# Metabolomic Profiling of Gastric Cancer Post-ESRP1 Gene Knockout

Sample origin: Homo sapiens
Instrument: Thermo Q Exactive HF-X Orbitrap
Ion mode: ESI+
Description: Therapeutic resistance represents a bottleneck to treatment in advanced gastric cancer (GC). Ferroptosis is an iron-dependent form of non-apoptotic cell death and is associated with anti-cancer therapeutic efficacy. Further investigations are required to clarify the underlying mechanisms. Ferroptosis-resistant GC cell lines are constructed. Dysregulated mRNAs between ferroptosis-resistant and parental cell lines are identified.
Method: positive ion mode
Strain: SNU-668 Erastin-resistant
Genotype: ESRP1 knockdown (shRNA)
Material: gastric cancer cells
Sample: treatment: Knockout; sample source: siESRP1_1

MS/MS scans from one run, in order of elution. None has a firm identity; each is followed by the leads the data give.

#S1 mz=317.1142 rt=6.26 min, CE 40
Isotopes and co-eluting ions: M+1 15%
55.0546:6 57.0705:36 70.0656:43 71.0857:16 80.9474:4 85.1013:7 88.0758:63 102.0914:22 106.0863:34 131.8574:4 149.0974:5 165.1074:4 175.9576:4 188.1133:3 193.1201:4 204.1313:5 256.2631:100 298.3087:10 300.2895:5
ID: Small ions: 106.0863 C4H12NO2+, 102.0914 C5H12NO+, 88.0758 C4H10NO+, 85.1013 C6H13+, 71.0857 C5H11+, 70.0656 C4H8N+, 57.0705 C4H9+, 55.0546 C4H7+. Possible markers: 70.0656 (proline immonium). Formula: undetermined. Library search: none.

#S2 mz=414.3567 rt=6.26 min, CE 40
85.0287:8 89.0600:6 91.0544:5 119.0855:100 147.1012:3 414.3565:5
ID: Best ion formula, uncertain: C24H48NO4+. Estimated probability 0.75. The spectrum may be mixed.

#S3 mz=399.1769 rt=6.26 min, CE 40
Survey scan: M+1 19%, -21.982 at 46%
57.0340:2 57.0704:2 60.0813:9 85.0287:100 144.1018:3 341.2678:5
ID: Likely Tributyl citrate, CCCCOC(=O)CC(O)(CC(=O)OCCCC)C(=O)OCCCC (C18H32O7, [M+K]+). Likely class: Carboxylic acids and derivatives. This ion alone may not settle the call. Estimated probability 0.75.

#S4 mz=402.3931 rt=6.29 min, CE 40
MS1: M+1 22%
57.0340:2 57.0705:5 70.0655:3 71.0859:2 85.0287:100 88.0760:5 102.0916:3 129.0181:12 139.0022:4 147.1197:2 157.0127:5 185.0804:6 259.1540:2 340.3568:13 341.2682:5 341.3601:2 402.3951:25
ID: Best ion formula, uncertain: C24H52NO3+. This spectrum alone may not be enough to confirm it. Estimated probability 0.75.

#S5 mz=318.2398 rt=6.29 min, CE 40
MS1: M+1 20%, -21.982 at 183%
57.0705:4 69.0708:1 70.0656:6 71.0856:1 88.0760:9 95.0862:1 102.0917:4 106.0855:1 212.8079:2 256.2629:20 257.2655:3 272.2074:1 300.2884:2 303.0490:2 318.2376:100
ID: Small ions: 102.0917 C5H12NO+, 88.0760 C4H10NO+, 71.0856 C5H11+, 70.0656 C4H8N+, 57.0705 C4H9+. Possible markers: 70.0656 (proline immonium). Formula: undetermined. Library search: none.

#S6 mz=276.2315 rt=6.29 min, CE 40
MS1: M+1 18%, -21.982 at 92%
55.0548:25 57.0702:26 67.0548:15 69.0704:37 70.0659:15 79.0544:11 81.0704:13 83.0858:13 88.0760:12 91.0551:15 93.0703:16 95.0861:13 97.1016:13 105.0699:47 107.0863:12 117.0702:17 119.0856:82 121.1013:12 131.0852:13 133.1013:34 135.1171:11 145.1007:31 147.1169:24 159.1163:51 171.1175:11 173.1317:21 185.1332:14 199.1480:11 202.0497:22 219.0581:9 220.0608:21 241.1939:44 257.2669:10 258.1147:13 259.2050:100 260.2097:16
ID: Neutral losses: NH3 to 259.2050. Best ion formula, uncertain: C18H30NO+. Estimated probability 0.78.

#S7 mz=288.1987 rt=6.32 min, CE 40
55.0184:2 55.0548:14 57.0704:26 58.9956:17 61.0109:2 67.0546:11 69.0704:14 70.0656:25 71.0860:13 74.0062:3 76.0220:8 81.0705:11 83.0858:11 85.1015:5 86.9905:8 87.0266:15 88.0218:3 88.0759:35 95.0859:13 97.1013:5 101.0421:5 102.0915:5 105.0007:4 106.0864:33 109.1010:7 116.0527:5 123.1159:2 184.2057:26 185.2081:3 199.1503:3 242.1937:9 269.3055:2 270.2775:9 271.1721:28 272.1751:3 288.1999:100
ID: Neutral losses: NH3 to 271.1721. [M+H]+ of C15H29NO2S; a weak lead is 2-undecyl-1,3-thiazolidine-4-carboxylic Acid, CCCCCCCCCCCC1NC(C(=O)O)CS1 or something close to it. Likely class: Carboxylic acids and derivatives. Estimated probability 0.56. The spectrum may be mixed.
Possible structures for C15H29NO2S [M+H]+ (probability): 2-undecyl-1,3-thiazolidine-4-carboxylic Acid, CCCCCCCCCCCC1NC(C(=O)O)CS1 56%; 2-undecan-2-yl-1,3-thiazolidine-4-carboxylic acid, CCCCCCCCCC(C)C1NC(C(=O)O)CS1 3%; none of these 41%

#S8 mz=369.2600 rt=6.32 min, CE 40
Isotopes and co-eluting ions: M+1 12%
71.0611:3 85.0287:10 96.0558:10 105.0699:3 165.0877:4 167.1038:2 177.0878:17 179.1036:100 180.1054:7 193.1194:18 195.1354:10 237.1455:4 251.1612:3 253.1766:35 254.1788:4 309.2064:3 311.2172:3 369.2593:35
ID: Small ions: 96.0558 C4H6N3+, 85.0287 C4H5O2+. Tentative formulas, best first: C17H33N6O3+ (78% of fragment height). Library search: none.

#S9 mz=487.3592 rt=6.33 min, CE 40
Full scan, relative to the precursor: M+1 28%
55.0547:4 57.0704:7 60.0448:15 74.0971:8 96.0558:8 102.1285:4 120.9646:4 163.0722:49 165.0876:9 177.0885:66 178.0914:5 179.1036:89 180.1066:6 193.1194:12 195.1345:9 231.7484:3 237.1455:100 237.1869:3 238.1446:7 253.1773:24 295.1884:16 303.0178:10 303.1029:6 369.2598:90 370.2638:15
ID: Small ions: 96.0558 C4H6N3+, 74.0971 C4H12N+, 60.0448 C2H6NO+, 57.0704 C4H9+. Tentative formulas, best first: C23H47N6O5+ (85% of fragment height). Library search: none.

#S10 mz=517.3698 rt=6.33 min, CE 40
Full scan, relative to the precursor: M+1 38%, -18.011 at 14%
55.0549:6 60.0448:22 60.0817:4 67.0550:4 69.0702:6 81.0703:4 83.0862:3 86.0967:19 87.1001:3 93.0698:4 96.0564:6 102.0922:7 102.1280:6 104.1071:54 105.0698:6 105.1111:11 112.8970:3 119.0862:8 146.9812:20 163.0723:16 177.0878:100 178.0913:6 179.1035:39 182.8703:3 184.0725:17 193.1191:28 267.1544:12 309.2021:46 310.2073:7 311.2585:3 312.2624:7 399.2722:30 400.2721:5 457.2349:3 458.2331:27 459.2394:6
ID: Small ions: 119.0862 C9H11+, 105.0698 C8H9+, 104.1071 C5H14NO+, 102.1280 C6H16N+, 86.0967 C5H12N+, 69.0702 C5H9+, 60.0448 C2H6NO+, 55.0549 C4H7+. Possible markers: 104.1071 (choline). Formula: undetermined. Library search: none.

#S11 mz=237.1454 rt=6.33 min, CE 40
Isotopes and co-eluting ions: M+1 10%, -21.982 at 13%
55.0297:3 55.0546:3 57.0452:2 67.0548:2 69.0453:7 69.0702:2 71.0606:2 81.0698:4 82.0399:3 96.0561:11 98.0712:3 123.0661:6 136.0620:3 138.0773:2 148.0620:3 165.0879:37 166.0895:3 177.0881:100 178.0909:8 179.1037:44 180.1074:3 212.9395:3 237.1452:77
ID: Small ions: 96.0561 C4H6N3+. Tentative formulas, best first: C10H17N6O+ (86% of fragment height). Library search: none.

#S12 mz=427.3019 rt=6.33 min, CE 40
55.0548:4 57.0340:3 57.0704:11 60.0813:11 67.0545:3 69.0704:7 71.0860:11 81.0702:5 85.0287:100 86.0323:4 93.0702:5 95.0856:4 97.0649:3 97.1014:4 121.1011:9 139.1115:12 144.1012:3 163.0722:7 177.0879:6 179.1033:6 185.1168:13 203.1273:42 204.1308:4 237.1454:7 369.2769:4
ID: Small ions: 121.1011 C9H13+, 85.0287 C4H5O2+, 81.0702 C6H9+, 71.0860 C5H11+, 69.0704 C5H9+, 60.0813 C3H10N+, 57.0704 C4H9+. Possible markers: 85.0287 (the acylcarnitine marker). Formula: undetermined. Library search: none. The spectrum may be mixed.

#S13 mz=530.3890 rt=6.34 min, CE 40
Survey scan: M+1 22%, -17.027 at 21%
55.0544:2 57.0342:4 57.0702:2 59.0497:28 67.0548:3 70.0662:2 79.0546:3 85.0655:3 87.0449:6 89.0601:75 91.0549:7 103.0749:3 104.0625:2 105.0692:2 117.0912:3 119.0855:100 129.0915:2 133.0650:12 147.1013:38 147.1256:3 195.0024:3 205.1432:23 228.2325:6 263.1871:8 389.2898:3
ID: Best ion formula, uncertain: C25H56NO10+. Estimated probability 0.69.
Possible structures for C25H52O10 [M+NH4]+ (probability): CC(CO)OCC(C)OCC(C)OCC(C)OCC(C)OCC(C)OCC(C)OCCOCCO (in silico) 9%; COCC(O)COC(C)COC(C)COC(C)COC(C)COC(C)COC(C)COC(C)CO 7%; none of these 84%

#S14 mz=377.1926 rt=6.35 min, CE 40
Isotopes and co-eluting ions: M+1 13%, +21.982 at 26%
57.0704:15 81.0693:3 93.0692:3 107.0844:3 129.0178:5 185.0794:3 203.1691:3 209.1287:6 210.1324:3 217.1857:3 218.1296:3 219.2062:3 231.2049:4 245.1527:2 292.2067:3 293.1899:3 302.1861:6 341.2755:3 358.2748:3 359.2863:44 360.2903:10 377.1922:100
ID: Composition C16H34KO7+; not identified further. This ion alone may not settle the call.

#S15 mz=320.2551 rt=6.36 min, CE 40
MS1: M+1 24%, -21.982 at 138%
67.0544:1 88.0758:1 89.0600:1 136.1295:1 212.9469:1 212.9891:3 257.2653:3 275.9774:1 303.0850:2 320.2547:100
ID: Composition C18H35NNaO2+; not identified further. This ion alone may not settle the call.

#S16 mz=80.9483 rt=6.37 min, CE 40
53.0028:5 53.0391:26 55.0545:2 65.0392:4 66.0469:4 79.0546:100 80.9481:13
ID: Formula: undetermined. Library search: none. The spectrum may be mixed.
